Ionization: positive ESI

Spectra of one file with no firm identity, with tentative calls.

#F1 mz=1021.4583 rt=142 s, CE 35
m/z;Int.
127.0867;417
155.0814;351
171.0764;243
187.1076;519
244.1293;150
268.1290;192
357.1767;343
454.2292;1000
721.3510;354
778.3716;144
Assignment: By mass alone: 171.0764 C7H11N2O3+, 155.0814 C7H11N2O2+, 127.0867 C6H11N2O+. Formula: undetermined. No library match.

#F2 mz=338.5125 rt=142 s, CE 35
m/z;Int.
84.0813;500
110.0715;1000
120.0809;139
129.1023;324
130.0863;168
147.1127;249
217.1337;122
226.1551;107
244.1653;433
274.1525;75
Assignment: By mass alone: 130.0863 C6H12NO2+, 129.1023 C6H13N2O+, 120.0809 C8H10N+, 110.0715 C5H8N3+, 84.0813 C5H10N+. Commonly read as 110.0715 (histidine immonium), 84.0813 (lysine or pipecolate immonium), though other structures fit. Formula: undetermined. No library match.

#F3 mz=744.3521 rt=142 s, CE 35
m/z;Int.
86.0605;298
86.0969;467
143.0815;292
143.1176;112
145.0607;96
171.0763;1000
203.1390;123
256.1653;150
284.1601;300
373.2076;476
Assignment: Tentative composition C30H50N9O13+.
Peaks: 86.0605 = C4H8NO+ | 86.0969 = C5H12N+ | 143.0815 = C6H11N2O2+ | 143.1176 = C7H15N2O+ | 145.0607 = C5H9N2O3+ | 171.0763 = C7H11N2O3+ | 203.1390 = C9H19N2O3+ | 256.1653 = C12H22N3O3+ | 284.1601 = C13H22N3O4+

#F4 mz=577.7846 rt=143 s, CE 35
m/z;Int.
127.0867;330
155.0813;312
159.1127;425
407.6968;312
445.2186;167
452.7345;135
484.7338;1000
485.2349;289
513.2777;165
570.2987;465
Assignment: By mass alone: 159.1127 C7H15N2O2+, 155.0813 C7H11N2O2+, 127.0867 C6H11N2O+. Formula: undetermined. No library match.

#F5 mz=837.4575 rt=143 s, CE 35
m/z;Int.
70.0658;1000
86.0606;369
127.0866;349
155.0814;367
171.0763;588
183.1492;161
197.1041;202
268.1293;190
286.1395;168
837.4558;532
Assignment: Ion C36H61N12O11+, likely [M+H]+ of C36H60N12O11; structure open.
Peaks: 70.0658 = C4H8N+ | 86.0606 = C4H8NO+ | 127.0866 = C6H11N2O+ | 155.0814 = C7H11N2O2+ | 171.0763 = C7H11N2O3+ | 183.1492 = C10H19N2O+ | 197.1041 = C8H13N4O2+ | 268.1293 = C12H18N3O4+ | 286.1395 = C12H20N3O5+ | 837.4558 = C36H61N12O11+ precursor

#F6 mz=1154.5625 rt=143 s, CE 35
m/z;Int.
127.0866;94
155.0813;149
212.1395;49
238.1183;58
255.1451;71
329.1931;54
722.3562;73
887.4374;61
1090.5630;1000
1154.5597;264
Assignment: By mass alone: 155.0813 C7H11N2O2+, 127.0866 C6H11N2O+. Formula: undetermined. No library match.

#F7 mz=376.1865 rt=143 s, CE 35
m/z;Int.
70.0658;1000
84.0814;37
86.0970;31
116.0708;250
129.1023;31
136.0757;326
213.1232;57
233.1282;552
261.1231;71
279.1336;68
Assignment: Likely Tyr-Pro-Pro, NC(Cc1ccc(O)cc1)C(=O)N1CCCC1C(=O)N1CCCC1C(=O)O or a close isomer (C19H25N3O5, [M+H]+).
Possible structures for C19H25N3O5 [M+H]+ (probability): Tyr-Pro-Pro, NC(Cc1ccc(O)cc1)C(=O)N1CCCC1C(=O)N1CCCC1C(=O)O (0.73) | none of these (0.27)
Peaks: 70.0658 = C4H8N+ | 116.0708 = C5H10NO2+ | 136.0757 = C8H10NO+ | 213.1232 = C10H17N2O3+ loss of C9H9NO2 | 233.1282 = C13H17N2O2+ loss of C6H9NO3 | 261.1231 = C14H17N2O3+ loss of C5H9NO2 | 279.1336 = C14H19N2O4+ loss of C5H7NO

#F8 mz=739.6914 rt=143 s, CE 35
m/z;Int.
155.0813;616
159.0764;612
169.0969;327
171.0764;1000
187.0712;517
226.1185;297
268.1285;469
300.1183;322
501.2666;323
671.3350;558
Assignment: By mass alone: 171.0764 C7H11N2O3+, 169.0969 C8H13N2O2+, 159.0764 C6H11N2O3+, 155.0813 C7H11N2O2+. Ranked ion formulas (unconfirmed): C45H91N2O5+, score 0.30. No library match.

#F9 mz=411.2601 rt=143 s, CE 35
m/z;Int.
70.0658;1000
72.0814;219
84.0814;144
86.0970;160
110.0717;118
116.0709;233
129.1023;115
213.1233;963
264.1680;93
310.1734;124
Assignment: Tentatively CC(C)C(N)C(=O)NC(C(=O)N1CCCC1C(=O)N1CCCC1C(=O)O)C(C)C or a related isomer (C20H34N4O5, [M+H]+).
Possible structures for C20H34N4O5 [M+H]+ (probability): CC(C)C(N)C(=O)NC(C(=O)N1CCCC1C(=O)N1CCCC1C(=O)O)C(C)C (0.70) | none of these (0.30)
Peaks: 70.0658 = C4H8N+ | 72.0814 = C4H10N+ | 84.0814 = C5H10N+ | 86.0970 = C5H12N+ | 110.0717 = C5H8N3+ | 116.0709 = C5H10NO2+ | 129.1023 = C6H13N2O+ | 213.1233 = C10H17N2O3+ loss of C10H18N2O2

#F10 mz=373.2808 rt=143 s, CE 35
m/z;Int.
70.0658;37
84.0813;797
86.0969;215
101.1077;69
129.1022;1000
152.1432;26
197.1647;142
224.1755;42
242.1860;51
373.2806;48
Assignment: Tentatively Leu-Lys-Leu, CC(C)CC(N)C(=O)NC(CCCCN)C(=O)NC(CC(C)C)C(=O)O or a related isomer (C18H36N4O4, [M+H]+).
Peaks: 84.0813 = C5H10N+ | 86.0969 = C5H12N+ | 101.1077 = C5H13N2+ | 129.1022 = C6H13N2O+ | 197.1647 = C11H21N2O+ loss of C7H16N2O3 | 224.1755 = C12H22N3O+ loss of C6H15NO3 | 242.1860 = C12H24N3O2+ loss of C6H13NO2 | 373.2806 = C18H37N4O4+ precursor

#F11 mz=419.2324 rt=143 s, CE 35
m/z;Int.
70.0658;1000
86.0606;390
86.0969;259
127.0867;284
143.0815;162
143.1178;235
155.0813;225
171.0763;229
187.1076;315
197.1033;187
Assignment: Tentative composition C18H35N4O5S+. This spectrum alone may not be enough to confirm it.
Peaks: 70.0658 = C4H8N+ | 86.0606 = C4H8NO+ | 86.0969 = C5H12N+ | 127.0867 = C6H11N2O+ | 143.0815 = C6H11N2O2+ | 143.1178 = C7H15N2O+ | 155.0813 = C7H11N2O2+ | 171.0763 = C7H11N2O3+ | 187.1076 = C8H15N2O3+ | 197.1033 = C8H13N4O2+

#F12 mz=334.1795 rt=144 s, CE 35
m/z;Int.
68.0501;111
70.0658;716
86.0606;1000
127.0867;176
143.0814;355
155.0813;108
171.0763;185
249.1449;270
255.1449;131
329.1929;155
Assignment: By mass alone: 171.0763 C7H11N2O3+, 155.0813 C7H11N2O2+, 143.0814 C6H11N2O2+, 127.0867 C6H11N2O+, 86.0606 C4H8NO+. Formula: undetermined. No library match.

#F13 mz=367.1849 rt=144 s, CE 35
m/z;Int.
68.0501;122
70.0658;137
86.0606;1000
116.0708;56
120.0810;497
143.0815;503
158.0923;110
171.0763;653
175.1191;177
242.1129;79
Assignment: By mass alone: 171.0763 C7H11N2O3+, 158.0923 C6H12N3O2+, 143.0815 C6H11N2O2+, 120.0810 C8H10N+, 116.0708 C5H10NO2+, 86.0606 C4H8NO+. Commonly read as 120.0810 (phenylalanine immonium), though other structures fit. Formula: undetermined. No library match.

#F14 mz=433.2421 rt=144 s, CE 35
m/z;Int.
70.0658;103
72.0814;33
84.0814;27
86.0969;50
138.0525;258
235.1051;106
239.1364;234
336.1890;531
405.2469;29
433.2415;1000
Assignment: Tentatively CC(C)C(N)C(=O)NC(C(=O)N1CCCC1C(=O)N1CCCC1C(=O)O)C(C)C or a related isomer (C20H34N4O5, [M+Na]+).
Possible structures for C20H34N4O5 [M+Na]+ (probability): CC(C)C(N)C(=O)NC(C(=O)N1CCCC1C(=O)N1CCCC1C(=O)O)C(C)C (0.64) | none of these (0.36)
Peaks: 70.0658 = C4H8N+ | 72.0814 = C4H10N+ | 84.0814 = C5H10N+ | 86.0969 = C5H12N+ | 138.0525 = C5H9NNaO2+ | 235.1051 = C10H16N2NaO3+ loss of C10H18N2O2 | 239.1364 = C10H20N2NaO3+ loss of C10H14N2O2 | 336.1890 = C15H27N3NaO4+ loss of C5H7NO | 405.2469 = C19H34N4NaO4+ loss of CO | 433.2415 = C20H34N4NaO5+ precursor

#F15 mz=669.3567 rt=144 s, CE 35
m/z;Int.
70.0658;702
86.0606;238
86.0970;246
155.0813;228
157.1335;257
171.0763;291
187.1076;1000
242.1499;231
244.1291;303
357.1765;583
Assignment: By mass alone: 171.0763 C7H11N2O3+, 157.1335 C8H17N2O+, 155.0813 C7H11N2O2+, 86.0970 C5H12N+, 86.0606 C4H8NO+. Commonly read as 86.0970 (leucine or isoleucine immonium), though other structures fit. Formula: undetermined. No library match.

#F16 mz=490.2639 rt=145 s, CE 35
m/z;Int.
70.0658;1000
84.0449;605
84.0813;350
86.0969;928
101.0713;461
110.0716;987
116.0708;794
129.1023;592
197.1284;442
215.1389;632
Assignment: By mass alone: 129.1023 C6H13N2O+, 116.0708 C5H10NO2+, 110.0716 C5H8N3+, 101.0713 C4H9N2O+, 86.0969 C5H12N+, 84.0813 C5H10N+, 84.0449 C4H6NO+. Commonly read as 110.0716 (histidine immonium), 86.0969 (leucine or isoleucine immonium), 84.0813 (lysine or pipecolate immonium), though other structures fit. Formula: undetermined. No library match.

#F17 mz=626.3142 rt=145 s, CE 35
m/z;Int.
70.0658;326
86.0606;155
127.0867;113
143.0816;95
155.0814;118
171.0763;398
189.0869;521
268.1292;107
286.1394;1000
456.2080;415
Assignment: Tentative composition C27H44N7O10+.
Peaks: 70.0658 = C4H8N+ | 86.0606 = C4H8NO+ | 127.0867 = C6H11N2O+ | 143.0816 = C6H11N2O2+ | 155.0814 = C7H11N2O2+ | 171.0763 = C7H11N2O3+ | 189.0869 = C7H13N2O4+ | 268.1292 = C12H18N3O4+ | 286.1394 = C12H20N3O5+

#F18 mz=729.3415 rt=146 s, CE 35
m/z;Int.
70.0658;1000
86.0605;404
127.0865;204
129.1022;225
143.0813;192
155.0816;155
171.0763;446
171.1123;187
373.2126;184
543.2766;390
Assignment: Tentative composition C30H49N8O13+.
Peaks: 70.0658 = C4H8N+ | 86.0605 = C4H8NO+ | 127.0865 = C6H11N2O+ | 129.1022 = C6H13N2O+ | 143.0813 = C6H11N2O2+ | 155.0816 = C7H11N2O2+ | 171.0763 = C7H11N2O3+ | 171.1123 = C8H15N2O2+ | 373.2126 = C21H29N2O4+

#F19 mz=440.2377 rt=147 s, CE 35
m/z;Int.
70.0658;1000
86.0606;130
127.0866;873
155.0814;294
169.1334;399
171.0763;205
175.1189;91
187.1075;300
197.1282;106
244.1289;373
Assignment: By mass alone: 171.0763 C7H11N2O3+, 169.1334 C9H17N2O+, 155.0814 C7H11N2O2+, 127.0866 C6H11N2O+, 86.0606 C4H8NO+. Formula: undetermined. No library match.

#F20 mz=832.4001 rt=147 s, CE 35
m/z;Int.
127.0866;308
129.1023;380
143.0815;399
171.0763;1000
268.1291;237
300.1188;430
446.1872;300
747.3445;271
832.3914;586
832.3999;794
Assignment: By mass alone: 171.0763 C7H11N2O3+, 143.0815 C6H11N2O2+, 129.1023 C6H13N2O+, 127.0866 C6H11N2O+. Formula: undetermined. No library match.

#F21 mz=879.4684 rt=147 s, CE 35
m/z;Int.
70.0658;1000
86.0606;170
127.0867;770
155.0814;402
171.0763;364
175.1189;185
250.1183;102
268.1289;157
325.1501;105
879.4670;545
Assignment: By mass alone: 171.0763 C7H11N2O3+, 155.0814 C7H11N2O2+, 127.0867 C6H11N2O+, 86.0606 C4H8NO+. Formula: undetermined. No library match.

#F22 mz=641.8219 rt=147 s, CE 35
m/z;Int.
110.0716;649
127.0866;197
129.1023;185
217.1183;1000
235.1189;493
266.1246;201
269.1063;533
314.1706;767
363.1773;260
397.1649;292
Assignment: By mass alone: 129.1023 C6H13N2O+, 127.0866 C6H11N2O+, 110.0716 C5H8N3+. Commonly read as 110.0716 (histidine immonium), though other structures fit. Formula: undetermined. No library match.

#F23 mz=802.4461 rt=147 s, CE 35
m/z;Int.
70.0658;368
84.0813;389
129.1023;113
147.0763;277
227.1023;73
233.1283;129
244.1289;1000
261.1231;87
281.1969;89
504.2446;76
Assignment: Likely CC(NC(=O)C(N)CCCCN)C(=O)NC(C(=O)N1CCCC1C(=O)NC(Cc1ccc(O)cc1)C(=O)N1CCCC1C(=O)NC(CCC(N)=O)C(=O)O)C(C)C or a close isomer (C38H59N9O10, [M+H]+). Class: Carboxylic acids and derivatives.
Possible structures for C38H59N9O10 [M+H]+ (probability): CC(NC(=O)C(N)CCCCN)C(=O)NC(C(=O)N1CCCC1C(=O)NC(Cc1ccc(O)cc1)C(=O)N1CCCC1C(=O)NC(CCC(N)=O)C(=O)O)C(C)C (0.71) | none of these (0.29)
Peaks: 70.0658 = C4H8N+ | 84.0813 = C5H10N+ | 129.1023 = C6H13N2O+ | 147.0763 = C5H11N2O3+ | 227.1023 = C10H15N2O4+ | 233.1283 = C13H17N2O2+ | 244.1289 = C10H18N3O4+ | 261.1231 = C14H17N2O3+

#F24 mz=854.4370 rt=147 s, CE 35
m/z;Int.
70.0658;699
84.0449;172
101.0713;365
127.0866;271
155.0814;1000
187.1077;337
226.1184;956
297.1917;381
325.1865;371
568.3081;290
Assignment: By mass alone: 155.0814 C7H11N2O2+, 127.0866 C6H11N2O+, 101.0713 C4H9N2O+, 84.0449 C4H6NO+. Commonly read as 84.0449 (glutamate or glutamine fragment), though other structures fit. Formula: undetermined. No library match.

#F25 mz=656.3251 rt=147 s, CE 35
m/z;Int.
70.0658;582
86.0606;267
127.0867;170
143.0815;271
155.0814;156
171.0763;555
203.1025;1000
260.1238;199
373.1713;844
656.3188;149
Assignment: By mass alone: 171.0763 C7H11N2O3+, 155.0814 C7H11N2O2+, 143.0815 C6H11N2O2+, 127.0867 C6H11N2O+, 86.0606 C4H8NO+. Formula: undetermined. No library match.

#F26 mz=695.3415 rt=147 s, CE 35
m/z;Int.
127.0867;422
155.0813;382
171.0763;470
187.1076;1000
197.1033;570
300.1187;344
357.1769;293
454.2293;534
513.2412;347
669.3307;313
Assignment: By mass alone: 171.0763 C7H11N2O3+, 155.0813 C7H11N2O2+, 127.0867 C6H11N2O+. Formula: undetermined. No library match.

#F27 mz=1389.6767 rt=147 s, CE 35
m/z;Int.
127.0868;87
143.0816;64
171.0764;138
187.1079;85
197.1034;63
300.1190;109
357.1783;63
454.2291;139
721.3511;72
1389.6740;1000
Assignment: By mass alone: 171.0764 C7H11N2O3+, 143.0816 C6H11N2O2+, 127.0868 C6H11N2O+. Formula: undetermined. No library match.

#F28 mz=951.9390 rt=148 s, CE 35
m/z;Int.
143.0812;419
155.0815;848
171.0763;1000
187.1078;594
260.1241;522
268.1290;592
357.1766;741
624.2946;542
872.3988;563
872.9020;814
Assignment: By mass alone: 171.0763 C7H11N2O3+, 155.0815 C7H11N2O2+. Formula: undetermined. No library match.

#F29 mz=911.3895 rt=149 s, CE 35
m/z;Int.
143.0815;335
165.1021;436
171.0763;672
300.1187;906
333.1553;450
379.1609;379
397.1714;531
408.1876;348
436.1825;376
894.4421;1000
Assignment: By mass alone: 171.0763 C7H11N2O3+, 165.1021 C9H13N2O+, 143.0815 C6H11N2O2+. Formula: undetermined. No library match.

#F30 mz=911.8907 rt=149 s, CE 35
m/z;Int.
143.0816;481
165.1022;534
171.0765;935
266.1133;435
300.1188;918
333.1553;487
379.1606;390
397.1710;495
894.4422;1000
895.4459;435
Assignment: By mass alone: 171.0765 C7H11N2O3+, 165.1022 C9H13N2O+, 143.0816 C6H11N2O2+. Formula: undetermined. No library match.
